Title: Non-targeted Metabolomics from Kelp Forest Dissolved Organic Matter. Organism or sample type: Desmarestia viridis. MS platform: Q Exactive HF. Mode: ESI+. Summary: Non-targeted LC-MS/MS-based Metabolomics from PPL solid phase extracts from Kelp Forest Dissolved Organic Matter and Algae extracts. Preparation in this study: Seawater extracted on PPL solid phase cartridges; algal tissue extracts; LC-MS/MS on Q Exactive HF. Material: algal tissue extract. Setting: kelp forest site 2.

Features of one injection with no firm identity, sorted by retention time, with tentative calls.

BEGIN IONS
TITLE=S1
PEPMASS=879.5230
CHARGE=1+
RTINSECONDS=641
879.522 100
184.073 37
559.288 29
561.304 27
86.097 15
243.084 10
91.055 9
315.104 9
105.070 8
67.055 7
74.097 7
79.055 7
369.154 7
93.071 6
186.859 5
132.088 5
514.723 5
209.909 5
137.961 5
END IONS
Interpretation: Fragments with one fitting formula: 105.070 C8H9+, 93.071 C7H9+, 91.055 C7H7+, 86.097 C5H12N+, 79.055 C6H7+, 67.055 C5H7+. Possible markers: 91.055 (benzyl or tropylium).

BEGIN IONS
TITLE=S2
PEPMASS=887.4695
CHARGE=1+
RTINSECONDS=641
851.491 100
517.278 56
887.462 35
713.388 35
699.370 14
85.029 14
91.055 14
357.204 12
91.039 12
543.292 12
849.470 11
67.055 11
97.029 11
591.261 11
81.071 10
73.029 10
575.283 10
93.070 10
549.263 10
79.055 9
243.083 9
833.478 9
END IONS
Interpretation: Fragments with one fitting formula: 97.029 C5H5O2+, 93.070 C7H9+, 91.055 C7H7+, 91.039 C3H7O3+, 85.029 C4H5O2+, 81.071 C6H9+, 79.055 C6H7+, 73.029 C3H5O2+, 67.055 C5H7+.

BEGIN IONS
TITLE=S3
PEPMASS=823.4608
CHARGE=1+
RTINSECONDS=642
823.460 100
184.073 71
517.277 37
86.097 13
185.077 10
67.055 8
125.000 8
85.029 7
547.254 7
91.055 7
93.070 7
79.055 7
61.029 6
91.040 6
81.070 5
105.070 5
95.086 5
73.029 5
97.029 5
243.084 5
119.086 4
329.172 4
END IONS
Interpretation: Fragments with one fitting formula: 119.086 C9H11+, 105.070 C8H9+, 97.029 C5H5O2+, 95.086 C7H11+, 93.070 C7H9+, 91.055 C7H7+, 91.040 C3H7O3+, 86.097 C5H12N+, 85.029 C4H5O2+, 81.070 C6H9+, 79.055 C6H7+, 73.029 C3H5O2+, 67.055 C5H7+.
